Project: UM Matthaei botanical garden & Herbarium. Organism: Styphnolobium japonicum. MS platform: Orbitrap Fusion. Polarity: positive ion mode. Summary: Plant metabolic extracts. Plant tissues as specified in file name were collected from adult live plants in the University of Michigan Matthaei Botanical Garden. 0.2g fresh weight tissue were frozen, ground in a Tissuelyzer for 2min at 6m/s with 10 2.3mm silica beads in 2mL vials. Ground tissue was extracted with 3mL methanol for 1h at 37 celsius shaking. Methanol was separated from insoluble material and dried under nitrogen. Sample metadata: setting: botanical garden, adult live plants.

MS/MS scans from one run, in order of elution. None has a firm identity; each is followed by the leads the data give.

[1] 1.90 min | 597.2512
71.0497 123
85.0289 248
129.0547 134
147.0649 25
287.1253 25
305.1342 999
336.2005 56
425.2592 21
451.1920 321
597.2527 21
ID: Small ions: 129.0547 C6H9O3+, 85.0289 C4H5O2+, 71.0497 C4H7O+.

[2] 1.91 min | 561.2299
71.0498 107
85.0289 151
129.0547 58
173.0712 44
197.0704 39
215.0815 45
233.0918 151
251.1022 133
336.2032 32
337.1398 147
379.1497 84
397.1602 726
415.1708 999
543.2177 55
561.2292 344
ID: Tentative formulas, best first: C24H37N2O13+ (score 0.28, explains 91%). Small ions: 129.0547 C6H9O3+, 85.0289 C4H5O2+, 71.0498 C4H7O+.

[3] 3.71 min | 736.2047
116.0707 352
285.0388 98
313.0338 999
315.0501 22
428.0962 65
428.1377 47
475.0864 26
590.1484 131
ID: Tentative formulas, best first: C31H39NNaO18+ (score 0.40, explains 100%); C26H43NO21P+ (score 0.30, explains 100%). Losses from the precursor: C6H10O4 to 590.1484. Small ions: 116.0707 C5H10NO2+.

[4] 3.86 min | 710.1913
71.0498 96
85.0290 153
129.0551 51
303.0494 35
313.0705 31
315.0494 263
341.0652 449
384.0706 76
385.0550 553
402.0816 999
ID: Tentative formulas, best first: C31H36NO18+ (score 0.81, explains 98%). Assuming C31H36NO18+: fragments: 402.0816 C19H16NO9+, 385.0550 C19H13O9+, 341.0652 C18H13O7+, 315.0494 C16H11O7+, 129.0551 C6H9O3+, 85.0290 C4H5O2+, 71.0498 C4H7O+.

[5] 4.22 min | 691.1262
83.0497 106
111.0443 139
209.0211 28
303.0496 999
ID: Best ion formula, uncertain: C27H32O19P+.
Peak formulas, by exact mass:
  83.0497 = C5H7O+
  111.0443 = C6H7O2+
  303.0496 = C15H11O7+

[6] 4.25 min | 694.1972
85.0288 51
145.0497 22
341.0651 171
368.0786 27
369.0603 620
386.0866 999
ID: C31H36NO17+; most likely C31H35NO17 as [M+H]+. No structure assigned. Likely class: Flavonoids.
Peak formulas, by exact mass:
  85.0288 = C4H5O2+
  341.0651 = C18H13O7+
  369.0603 = C19H13O8+
  386.0866 = C19H16NO8+

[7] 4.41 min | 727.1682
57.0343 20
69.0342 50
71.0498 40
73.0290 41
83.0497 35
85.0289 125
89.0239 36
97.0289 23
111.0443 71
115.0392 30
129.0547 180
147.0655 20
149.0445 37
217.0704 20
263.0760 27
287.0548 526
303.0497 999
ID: Tentative formulas, best first: C31H35O20+ (score 0.34, explains 98%); C38H31O15+ (score 0.11, explains 98%). Small ions: 129.0547 C6H9O3+, 111.0443 C6H7O2+, 85.0289 C4H5O2+.

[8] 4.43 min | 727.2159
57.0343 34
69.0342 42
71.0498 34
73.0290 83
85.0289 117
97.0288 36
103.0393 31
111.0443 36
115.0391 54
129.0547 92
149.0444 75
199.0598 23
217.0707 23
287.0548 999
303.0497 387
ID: Tentative formulas, best first: C43H35O11+ (score 0.50, explains 97%). If right, neutral C43H34O11, [M+H]+. Assuming C43H35O11+: assigned ions: 303.0497 C15H11O7+, 287.0548 C15H11O6+, 149.0444 C5H9O5+, 129.0547 C6H9O3+, 115.0391 C5H7O3+, 85.0289 C4H5O2+, 73.0290 C3H5O2+, 69.0342 C4H5O+.

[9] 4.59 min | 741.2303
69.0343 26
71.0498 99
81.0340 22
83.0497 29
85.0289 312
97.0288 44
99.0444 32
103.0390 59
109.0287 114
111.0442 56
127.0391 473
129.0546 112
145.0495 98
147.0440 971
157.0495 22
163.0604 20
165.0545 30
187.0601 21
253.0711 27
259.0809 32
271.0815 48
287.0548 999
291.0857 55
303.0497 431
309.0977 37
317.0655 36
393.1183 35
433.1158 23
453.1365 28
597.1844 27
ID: Tentative formulas, best first: C27H41N4O20+ (score 0.15, explains 100%); C37H42O14P+ (score 0.10, explains 100%). Small ions: 127.0391 C6H7O3+, 111.0442 C6H7O2+, 109.0287 C6H5O2+, 103.0390 C4H7O3+, 85.0289 C4H5O2+, 71.0498 C4H7O+.

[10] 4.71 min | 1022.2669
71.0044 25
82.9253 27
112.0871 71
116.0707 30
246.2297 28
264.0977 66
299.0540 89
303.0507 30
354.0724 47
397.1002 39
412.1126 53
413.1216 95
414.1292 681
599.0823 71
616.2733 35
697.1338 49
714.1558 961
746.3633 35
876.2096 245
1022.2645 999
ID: Losses from the precursor: C6H10O4 to 876.2096. Small ions: 112.0871 C5H10N3+.

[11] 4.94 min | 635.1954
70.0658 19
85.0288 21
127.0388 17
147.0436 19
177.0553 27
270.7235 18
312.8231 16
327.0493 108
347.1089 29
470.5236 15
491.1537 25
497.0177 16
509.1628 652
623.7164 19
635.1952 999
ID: Best ion formula, uncertain: C28H36NaO15+.
Peak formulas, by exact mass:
  177.0553 = C10H9O3+
  509.1628 = C22H30NaO12+
  635.1952 = C28H36NaO15+ (precursor)

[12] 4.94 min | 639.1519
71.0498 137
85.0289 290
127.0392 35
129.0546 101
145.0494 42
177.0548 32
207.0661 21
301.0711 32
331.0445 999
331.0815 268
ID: Tentative formulas, best first: C23H31N2O19+ (score 0.21, explains 94%). Small ions: 85.0289 C4H5O2+, 71.0498 C4H7O+.

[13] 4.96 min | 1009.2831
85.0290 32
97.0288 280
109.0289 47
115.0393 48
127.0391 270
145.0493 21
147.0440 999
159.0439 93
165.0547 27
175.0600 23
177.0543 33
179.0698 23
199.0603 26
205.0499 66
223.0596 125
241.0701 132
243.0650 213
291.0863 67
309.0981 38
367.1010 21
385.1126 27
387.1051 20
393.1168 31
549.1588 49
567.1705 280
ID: Small ions: 127.0391 C6H7O3+, 97.0288 C5H5O2+.

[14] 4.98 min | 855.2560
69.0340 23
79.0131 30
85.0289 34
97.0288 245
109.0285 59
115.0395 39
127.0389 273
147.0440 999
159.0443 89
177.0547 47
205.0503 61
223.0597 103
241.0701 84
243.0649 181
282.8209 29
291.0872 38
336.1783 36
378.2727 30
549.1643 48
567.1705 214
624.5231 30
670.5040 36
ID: Best ion formula, uncertain: C38H47O22+.
Peak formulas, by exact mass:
  97.0288 = C5H5O2+
  109.0285 = C6H5O2+
  127.0389 = C6H7O3+
  147.0440 = C9H7O2+
  159.0443 = C10H7O2+
  177.0547 = C10H9O3+
  205.0503 = C11H9O4+
  223.0597 = C11H11O5+
  243.0649 = C14H11O4+
  567.1705 = C26H31O14+

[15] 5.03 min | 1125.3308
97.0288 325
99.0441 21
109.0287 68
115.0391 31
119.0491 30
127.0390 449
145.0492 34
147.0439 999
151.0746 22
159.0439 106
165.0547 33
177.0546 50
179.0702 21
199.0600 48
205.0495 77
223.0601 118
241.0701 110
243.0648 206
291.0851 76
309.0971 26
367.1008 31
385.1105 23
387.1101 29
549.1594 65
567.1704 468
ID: Small ions: 127.0390 C6H7O3+, 109.0287 C6H5O2+, 97.0288 C5H5O2+.

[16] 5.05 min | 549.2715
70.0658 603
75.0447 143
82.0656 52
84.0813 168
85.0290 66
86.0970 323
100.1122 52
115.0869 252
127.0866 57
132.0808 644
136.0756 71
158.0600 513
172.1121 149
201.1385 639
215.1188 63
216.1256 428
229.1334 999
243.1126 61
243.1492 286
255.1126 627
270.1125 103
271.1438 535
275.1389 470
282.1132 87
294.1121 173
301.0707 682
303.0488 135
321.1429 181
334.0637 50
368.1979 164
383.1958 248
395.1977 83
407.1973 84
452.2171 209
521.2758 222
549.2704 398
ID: Small ions: 172.1121 C12H14N+, 132.0808 C9H10N+, 127.0866 C6H11N2O+, 115.0869 C5H11N2O+, 100.1122 C6H14N+, 86.0970 C5H12N+, 85.0290 C4H5O2+, 84.0813 C5H10N+, 82.0656 C5H8N+, 75.0447 C3H7O2+, 70.0658 C4H8N+. Possible markers: 86.0970 (leucine or isoleucine immonium), 84.0813 (lysine or pipecolate immonium), 70.0658 (proline immonium).
